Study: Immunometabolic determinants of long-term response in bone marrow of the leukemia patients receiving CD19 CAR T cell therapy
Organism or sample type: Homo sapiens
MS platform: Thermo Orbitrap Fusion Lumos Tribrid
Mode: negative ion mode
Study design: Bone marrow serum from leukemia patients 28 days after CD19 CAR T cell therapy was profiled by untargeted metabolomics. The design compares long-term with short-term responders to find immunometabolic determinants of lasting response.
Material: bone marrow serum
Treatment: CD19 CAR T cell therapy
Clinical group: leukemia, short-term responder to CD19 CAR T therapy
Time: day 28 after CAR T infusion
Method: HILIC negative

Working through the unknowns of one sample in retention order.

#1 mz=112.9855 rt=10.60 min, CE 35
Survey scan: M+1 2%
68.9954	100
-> Likely Trifluoroacetic acid, O=C(O)C(F)(F)F (C2HF3O2, [M-H]-). Class: Carboxylic acids and derivatives. Estimated probability 0.76.
Peak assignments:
- m/z 68.9954 CF3-
Possible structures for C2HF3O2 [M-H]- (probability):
- Trifluoroacetic acid, O=C(O)C(F)(F)F (76%)
- something else (24%)

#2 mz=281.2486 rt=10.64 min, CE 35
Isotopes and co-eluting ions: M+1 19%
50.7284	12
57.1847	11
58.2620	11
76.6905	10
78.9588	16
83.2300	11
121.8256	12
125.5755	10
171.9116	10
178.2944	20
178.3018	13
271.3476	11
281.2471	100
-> Ion formula probably C18H33O2-. This scan alone may not settle the call. Much of the strong signal is not assigned to this ion.

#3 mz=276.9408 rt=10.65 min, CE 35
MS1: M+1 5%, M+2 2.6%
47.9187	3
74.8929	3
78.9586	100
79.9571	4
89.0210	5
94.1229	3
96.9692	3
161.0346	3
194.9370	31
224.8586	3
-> Likely inorganic or metal-containing ion. Estimated probability 0.80.

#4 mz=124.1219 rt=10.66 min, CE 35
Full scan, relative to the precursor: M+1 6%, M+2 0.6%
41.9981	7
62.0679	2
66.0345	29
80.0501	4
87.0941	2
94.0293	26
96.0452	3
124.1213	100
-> Not annotated.

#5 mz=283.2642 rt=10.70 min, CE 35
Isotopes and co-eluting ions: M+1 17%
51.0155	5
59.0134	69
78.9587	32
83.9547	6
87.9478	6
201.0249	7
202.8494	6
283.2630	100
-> Likely formula C18H36O2 ([M-H]-, ion C18H35O2-). Estimated probability 0.88.
Peak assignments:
- m/z 59.0134 C2H3O2-
- m/z 283.2630 C18H35O2- precursor
Possible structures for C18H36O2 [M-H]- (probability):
- stearic acid, CCCCCCCCCCCCCCCCCC(=O)O (21%)
- Palmityl acetate, CCCCCCCCCCCCCCCCOC(C)=O (7%)
- something else (72%)

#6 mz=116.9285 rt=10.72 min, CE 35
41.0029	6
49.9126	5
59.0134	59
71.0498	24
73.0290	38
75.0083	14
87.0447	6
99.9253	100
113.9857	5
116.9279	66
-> Unassigned. The spectrum may be mixed.

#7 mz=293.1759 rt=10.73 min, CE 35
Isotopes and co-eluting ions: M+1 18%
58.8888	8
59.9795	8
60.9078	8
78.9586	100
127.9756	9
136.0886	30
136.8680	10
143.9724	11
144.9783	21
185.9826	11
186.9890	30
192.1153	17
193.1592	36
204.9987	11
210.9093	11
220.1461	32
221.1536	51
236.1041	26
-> Ion formula probably C17H25O4-. The call may need more than this one scan. Much of the strong signal is not assigned to this ion.

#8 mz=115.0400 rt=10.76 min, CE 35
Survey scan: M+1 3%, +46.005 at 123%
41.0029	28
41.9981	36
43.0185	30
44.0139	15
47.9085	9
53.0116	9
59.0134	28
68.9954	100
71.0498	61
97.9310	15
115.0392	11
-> Composition C5H7O3-; not identified further. Much of the strong signal is not assigned to this ion.

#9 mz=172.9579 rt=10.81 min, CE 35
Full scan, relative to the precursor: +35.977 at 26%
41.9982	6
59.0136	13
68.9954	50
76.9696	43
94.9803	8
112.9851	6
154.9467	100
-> Likely inorganic or metal-containing ion. Estimated probability 0.80.

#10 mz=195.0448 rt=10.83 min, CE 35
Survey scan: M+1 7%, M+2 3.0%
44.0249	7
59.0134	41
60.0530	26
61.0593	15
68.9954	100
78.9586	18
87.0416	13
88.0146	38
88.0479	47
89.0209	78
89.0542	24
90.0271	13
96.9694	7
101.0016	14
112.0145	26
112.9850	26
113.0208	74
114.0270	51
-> Small ions: 59.0134 C2H3O2-.

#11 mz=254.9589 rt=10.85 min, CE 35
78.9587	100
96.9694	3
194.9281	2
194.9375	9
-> Likely inorganic or metal-containing ion. Estimated probability 0.80. The spectrum may be mixed.

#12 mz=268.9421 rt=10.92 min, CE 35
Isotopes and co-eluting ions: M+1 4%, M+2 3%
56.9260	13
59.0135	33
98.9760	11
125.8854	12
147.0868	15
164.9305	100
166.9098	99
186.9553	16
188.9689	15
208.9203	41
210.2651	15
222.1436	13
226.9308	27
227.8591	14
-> Likely inorganic or metal-containing ion. Estimated probability 0.80.

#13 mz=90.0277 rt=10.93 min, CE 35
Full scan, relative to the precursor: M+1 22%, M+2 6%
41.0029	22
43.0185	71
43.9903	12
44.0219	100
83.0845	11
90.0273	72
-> Composition C3H5O3-; not identified further. What was isolated is the M+1 isotope of that ion.

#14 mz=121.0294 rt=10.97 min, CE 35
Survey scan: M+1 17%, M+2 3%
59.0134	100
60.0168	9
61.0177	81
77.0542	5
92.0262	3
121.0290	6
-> Likely formula C7H6O2 ([M-H]-, ion C7H5O2-).

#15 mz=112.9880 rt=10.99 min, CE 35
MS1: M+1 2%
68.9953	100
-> Ion formula probably C4HO4-. Possibly formed in the source.

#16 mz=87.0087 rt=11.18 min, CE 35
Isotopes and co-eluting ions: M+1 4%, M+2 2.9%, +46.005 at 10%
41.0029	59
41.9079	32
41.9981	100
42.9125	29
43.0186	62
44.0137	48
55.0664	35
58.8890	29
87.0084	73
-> Composition C3H3O3-; not identified further. Much of the strong signal is not assigned to this ion.

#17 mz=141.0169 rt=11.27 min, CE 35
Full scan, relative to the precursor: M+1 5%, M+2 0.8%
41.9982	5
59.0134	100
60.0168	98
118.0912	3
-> Ion formula probably C4H6NaO4-. This ion alone may not settle the call. Estimated probability 0.88.
Peak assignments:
- m/z 59.0134 C2H3O2-

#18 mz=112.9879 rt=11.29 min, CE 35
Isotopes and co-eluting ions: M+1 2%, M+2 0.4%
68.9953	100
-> Ion formula probably C4HO4-. Possibly formed in the source.

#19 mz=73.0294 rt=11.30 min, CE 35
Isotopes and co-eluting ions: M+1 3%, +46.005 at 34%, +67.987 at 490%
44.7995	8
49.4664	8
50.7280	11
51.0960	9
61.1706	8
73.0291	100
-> Composition C3H5O2-; not identified further. This scan alone may not settle the call.

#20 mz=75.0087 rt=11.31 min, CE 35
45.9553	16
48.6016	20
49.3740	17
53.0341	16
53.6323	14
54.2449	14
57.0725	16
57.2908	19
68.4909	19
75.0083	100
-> Ion formula probably C2H3O3-. Possibly formed in the source. Much of the strong signal is not assigned to this ion.

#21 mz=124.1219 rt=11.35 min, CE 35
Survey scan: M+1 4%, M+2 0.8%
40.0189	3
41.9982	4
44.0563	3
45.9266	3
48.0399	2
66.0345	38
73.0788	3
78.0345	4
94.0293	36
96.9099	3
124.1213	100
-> No annotation.

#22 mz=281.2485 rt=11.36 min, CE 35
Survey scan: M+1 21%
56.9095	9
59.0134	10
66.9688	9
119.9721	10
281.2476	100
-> Ion formula probably C18H33O2-.

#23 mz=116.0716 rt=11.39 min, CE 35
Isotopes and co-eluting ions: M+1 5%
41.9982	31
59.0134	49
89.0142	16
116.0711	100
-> Likely formula C5H11NO2 ([M-H]-, ion C5H10NO2-). Estimated probability 0.88.
Peak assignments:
- m/z 41.9982 CNO-
- m/z 59.0134 C2H3O2-
- m/z 116.0711 C5H10NO2- precursor

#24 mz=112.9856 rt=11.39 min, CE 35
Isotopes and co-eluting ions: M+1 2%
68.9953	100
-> Likely Trifluoroacetic acid, O=C(O)C(F)(F)F (C2HF3O2, [M-H]-). Class: Carboxylic acids and derivatives. This scan alone may not settle the call. Estimated probability 0.77.
Peak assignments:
- m/z 68.9953 CF3-
Possible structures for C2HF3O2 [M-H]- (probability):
- Trifluoroacetic acid, O=C(O)C(F)(F)F (77%)
- something else (23%)

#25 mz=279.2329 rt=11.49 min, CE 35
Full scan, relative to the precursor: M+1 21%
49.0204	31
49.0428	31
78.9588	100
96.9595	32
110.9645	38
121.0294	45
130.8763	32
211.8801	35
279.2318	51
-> Ion formula probably C18H31O2-. Possibly formed in the source. Much of the strong signal is not assigned to this ion.
